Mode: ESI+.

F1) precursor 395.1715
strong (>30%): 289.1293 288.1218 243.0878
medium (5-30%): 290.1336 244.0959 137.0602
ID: Ion formula probably C21H23N4O4+. (p = 0.53). It comes off at 3.6 min.
Peaks:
m/z 137.0602 C8H9O2+
m/z 243.0878 C12H11N4O2+
m/z 244.0959 C12H12N4O2+•
m/z 288.1218 C14H16N4O3+•
m/z 289.1293 C14H17N4O3+

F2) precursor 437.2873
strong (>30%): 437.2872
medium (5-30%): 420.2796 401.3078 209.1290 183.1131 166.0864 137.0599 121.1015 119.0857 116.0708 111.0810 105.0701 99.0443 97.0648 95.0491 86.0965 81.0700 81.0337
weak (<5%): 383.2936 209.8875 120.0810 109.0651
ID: Fragments with one fitting formula: 121.1015 C9H13+, 120.0810 C8H10N+, 119.0857 C9H11+, 116.0708 C5H10NO2+, 111.0810 C7H11O+, 109.0651 C7H9O+, 105.0701 C8H9+, 99.0443 C5H7O2+, 97.0648 C6H9O+, 95.0491 C6H7O+, 86.0965 C5H12N+, 81.0700 C6H9+, 81.0337 C5H5O+. Formula: undetermined. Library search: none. It comes off at 3.7 min.

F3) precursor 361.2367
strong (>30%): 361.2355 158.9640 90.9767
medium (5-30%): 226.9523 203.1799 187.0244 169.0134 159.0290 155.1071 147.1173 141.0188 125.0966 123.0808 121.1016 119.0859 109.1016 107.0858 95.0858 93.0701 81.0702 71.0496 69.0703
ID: Ion formula probably C20H34NaO4+. This scan alone may not settle the call. (p = 0.63). It comes off at 4.4 min.
Peaks:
m/z 69.0703 C5H9+
m/z 71.0496 C4H7O+
m/z 81.0702 C6H9+
m/z 93.0701 C7H9+
m/z 95.0858 C7H11+
m/z 107.0858 C8H11+
m/z 109.1016 C8H13+
m/z 119.0859 C9H11+
m/z 121.1016 C9H13+
m/z 123.0808 C8H11O+
m/z 125.0966 C8H13O+
m/z 141.0188 C6H5O4+
m/z 147.1173 C11H15+
m/z 155.1071 C9H15O2+
m/z 203.1799 C15H23+
m/z 361.2355 C20H34NaO4+ (precursor)

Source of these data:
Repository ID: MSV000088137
